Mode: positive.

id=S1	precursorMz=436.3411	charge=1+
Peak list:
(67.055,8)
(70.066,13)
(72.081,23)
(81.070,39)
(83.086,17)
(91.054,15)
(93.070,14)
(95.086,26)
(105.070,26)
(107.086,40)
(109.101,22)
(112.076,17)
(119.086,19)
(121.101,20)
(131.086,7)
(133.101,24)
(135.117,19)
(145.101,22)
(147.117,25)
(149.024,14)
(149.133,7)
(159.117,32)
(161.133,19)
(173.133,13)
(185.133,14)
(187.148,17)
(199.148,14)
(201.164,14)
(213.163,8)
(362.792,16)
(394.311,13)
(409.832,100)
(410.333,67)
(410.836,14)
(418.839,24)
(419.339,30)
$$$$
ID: The ion is C26H46NO4+. Eluted at 4.5 min.
Assigned peaks: 419.339 = C26H45NO3+•; 213.163 = C16H21+; 201.164 = C15H21+; 199.148 = C15H19+; 187.148 = C14H19+; 185.133 = C14H17+; 173.133 = C13H17+; 161.133 = C12H17+; 159.117 = C12H15+; 149.133 = C11H17+; 149.024 = C8H5O3+; 147.117 = C11H15+; 145.101 = C11H13+; 135.117 = C10H15+; 133.101 = C10H13+; 131.086 = C10H11+; 121.101 = C9H13+; 119.086 = C9H11+; 109.101 = C8H13+; 107.086 = C8H11+; 105.070 = C8H9+; 95.086 = C7H11+; 93.070 = C7H9+; 91.054 = C7H7+; 83.086 = C6H11+; 81.070 = C6H9+; 67.055 = C5H7+

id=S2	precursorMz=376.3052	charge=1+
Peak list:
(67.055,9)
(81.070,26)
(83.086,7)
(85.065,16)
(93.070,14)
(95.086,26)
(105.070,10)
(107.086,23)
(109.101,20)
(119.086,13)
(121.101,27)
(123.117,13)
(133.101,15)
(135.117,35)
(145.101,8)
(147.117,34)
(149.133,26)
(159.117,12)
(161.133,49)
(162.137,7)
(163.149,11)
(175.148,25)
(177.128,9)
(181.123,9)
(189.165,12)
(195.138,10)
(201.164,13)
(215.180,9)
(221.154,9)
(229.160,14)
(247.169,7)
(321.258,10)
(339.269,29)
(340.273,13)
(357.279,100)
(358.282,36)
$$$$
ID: Tentative composition C20H42NO5+. Another ion of the same compound would help confirm this. Eluted at 4.4 min.
Assigned peaks: 201.164 = C15H21+; 195.138 = C12H19O2+; 189.165 = C14H21+; 181.123 = C11H17O2+; 177.128 = C12H17O+; 175.148 = C13H19+; 163.149 = C12H19+; 161.133 = C12H17+; 159.117 = C12H15+; 149.133 = C11H17+; 147.117 = C11H15+; 145.101 = C11H13+; 135.117 = C10H15+; 133.101 = C10H13+; 123.117 = C9H15+; 121.101 = C9H13+; 119.086 = C9H11+; 109.101 = C8H13+; 107.086 = C8H11+; 105.070 = C8H9+; 95.086 = C7H11+; 93.070 = C7H9+; 85.065 = C5H9O+; 83.086 = C6H11+; 81.070 = C6H9+; 67.055 = C5H7+

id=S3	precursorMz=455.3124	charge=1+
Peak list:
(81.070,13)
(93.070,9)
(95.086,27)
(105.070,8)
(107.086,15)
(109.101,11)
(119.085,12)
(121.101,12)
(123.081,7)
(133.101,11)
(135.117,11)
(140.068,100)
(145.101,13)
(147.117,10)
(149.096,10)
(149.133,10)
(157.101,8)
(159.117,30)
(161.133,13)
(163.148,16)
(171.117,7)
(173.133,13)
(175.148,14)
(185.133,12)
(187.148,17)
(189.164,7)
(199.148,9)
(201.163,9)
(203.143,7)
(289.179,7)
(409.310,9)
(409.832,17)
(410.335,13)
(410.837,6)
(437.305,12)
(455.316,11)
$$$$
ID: The ion is C29H43O4+. Eluted at 4.5 min.
Assigned peaks: 455.316 = C29H43O4+ (precursor); 437.305 = C29H41O3+; 409.310 = C28H41O2+; 289.179 = C18H25O3+; 203.143 = C14H19O+; 201.163 = C15H21+; 199.148 = C15H19+; 189.164 = C14H21+; 187.148 = C14H19+; 185.133 = C14H17+; 175.148 = C13H19+; 173.133 = C13H17+; 171.117 = C13H15+; 163.148 = C12H19+; 161.133 = C12H17+; 159.117 = C12H15+; 157.101 = C12H13+; 149.133 = C11H17+; 149.096 = C10H13O+; 147.117 = C11H15+; 145.101 = C11H13+; 135.117 = C10H15+; 133.101 = C10H13+; 123.081 = C8H11O+; 121.101 = C9H13+; 119.085 = C9H11+; 109.101 = C8H13+; 107.086 = C8H11+; 105.070 = C8H9+; 95.086 = C7H11+; 93.070 = C7H9+; 81.070 = C6H9+

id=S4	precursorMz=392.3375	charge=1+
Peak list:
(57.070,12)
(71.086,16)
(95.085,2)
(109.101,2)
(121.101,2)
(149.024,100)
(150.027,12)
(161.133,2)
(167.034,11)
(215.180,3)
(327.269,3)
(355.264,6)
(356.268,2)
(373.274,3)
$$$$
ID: Low-mass fragments fit 71.086 C5H11+, 57.070 C4H9+. No confident formula. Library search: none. Eluted at 4.4 min.

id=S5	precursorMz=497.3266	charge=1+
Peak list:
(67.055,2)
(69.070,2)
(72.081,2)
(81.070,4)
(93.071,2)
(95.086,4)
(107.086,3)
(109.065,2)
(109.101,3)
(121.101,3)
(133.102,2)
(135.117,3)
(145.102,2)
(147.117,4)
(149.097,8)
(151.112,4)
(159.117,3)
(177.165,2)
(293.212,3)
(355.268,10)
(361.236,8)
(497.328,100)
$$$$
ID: Tentative composition C29H46NaO5+. A better scan would help confirm this. Eluted at 4.5 min.
Assigned peaks: 497.328 = C29H46NaO5+ (precursor); 293.212 = C18H29O3+; 177.165 = C13H21+; 159.117 = C12H15+; 151.112 = C10H15O+; 149.097 = C10H13O+; 147.117 = C11H15+; 145.102 = C11H13+; 135.117 = C10H15+; 133.102 = C10H13+; 121.101 = C9H13+; 109.101 = C8H13+; 109.065 = C7H9O+; 107.086 = C8H11+; 95.086 = C7H11+; 93.071 = C7H9+; 81.070 = C6H9+; 69.070 = C5H9+; 67.055 = C5H7+

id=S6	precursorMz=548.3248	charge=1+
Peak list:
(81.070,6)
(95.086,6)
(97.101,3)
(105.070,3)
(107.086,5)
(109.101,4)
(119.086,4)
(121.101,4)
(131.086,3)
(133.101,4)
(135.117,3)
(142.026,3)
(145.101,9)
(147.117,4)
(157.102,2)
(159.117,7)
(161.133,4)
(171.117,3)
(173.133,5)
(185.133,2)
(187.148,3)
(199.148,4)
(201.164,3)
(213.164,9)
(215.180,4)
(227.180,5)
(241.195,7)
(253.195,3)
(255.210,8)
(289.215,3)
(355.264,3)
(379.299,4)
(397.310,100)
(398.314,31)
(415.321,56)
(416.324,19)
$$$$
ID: C27H50NO8S+; most likely C27H46O8S as [M+NH4]+. No structure assigned. Eluted at 4.4 min.

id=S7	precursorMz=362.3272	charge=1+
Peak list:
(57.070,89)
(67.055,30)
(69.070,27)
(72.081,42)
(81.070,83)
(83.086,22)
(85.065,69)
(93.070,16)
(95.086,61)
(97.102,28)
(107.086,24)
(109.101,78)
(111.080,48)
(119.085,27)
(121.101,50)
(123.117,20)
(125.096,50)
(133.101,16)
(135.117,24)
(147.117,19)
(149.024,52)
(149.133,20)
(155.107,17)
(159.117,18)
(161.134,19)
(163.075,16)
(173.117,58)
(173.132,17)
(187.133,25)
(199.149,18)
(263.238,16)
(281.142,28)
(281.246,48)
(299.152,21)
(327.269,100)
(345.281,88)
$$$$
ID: Tentative composition C20H44NO4+. A better scan would help confirm this. Eluted at 4.5 min.
Assigned peaks: 281.246 = C18H33O2+; 263.238 = C18H31O+; 187.133 = C10H19O3+; 173.132 = C13H17+; 173.117 = C9H17O3+; 159.117 = C12H15+; 155.107 = C9H15O2+; 149.133 = C11H17+; 147.117 = C11H15+; 135.117 = C10H15+; 133.101 = C10H13+; 125.096 = C8H13O+; 123.117 = C9H15+; 121.101 = C9H13+; 119.085 = C9H11+; 111.080 = C7H11O+; 109.101 = C8H13+; 107.086 = C8H11+; 97.102 = C7H13+; 95.086 = C7H11+; 93.070 = C7H9+; 85.065 = C5H9O+; 83.086 = C6H11+; 81.070 = C6H9+; 69.070 = C5H9+; 67.055 = C5H7+; 57.070 = C4H9+

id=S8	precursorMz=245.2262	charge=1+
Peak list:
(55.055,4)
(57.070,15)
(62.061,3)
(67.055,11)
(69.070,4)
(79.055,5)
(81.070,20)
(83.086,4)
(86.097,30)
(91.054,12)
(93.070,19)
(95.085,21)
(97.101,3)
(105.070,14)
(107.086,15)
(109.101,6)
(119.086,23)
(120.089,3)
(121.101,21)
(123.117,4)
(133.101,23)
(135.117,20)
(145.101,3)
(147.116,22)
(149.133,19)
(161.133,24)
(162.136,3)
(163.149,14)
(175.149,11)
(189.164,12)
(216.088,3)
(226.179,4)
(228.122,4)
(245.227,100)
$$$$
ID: Neutral losses: C4H8 to 189.164. Low-mass fragments fit 163.149 C12H19+, 161.133 C12H17+, 149.133 C11H17+, 147.116 C11H15+, 145.101 C11H13+, 135.117 C10H15+, 133.101 C10H13+, 123.117 C9H15+, 121.101 C9H13+, 119.086 C9H11+, 109.101 C8H13+, 107.086 C8H11+, 105.070 C8H9+, 97.101 C7H13+, 95.085 C7H11+, 93.070 C7H9+, 91.054 C7H7+, 83.086 C6H11+, 81.070 C6H9+, 79.055 C6H7+, 69.070 C5H9+, 67.055 C5H7+, 57.070 C4H9+, 55.055 C4H7+. Possible markers: 91.054 (benzyl or tropylium). No confident formula. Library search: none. Eluted at 4.5 min.

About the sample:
Organism: Mus musculus
Instrument: QExactive
Preparation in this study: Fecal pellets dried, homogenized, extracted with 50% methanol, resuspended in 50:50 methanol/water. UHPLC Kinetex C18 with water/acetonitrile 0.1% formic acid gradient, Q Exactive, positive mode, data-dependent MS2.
Strain: DBA/2J
Time: 2 weeks
Material: feces
Study: Mouse Paroxetine administration
Accession: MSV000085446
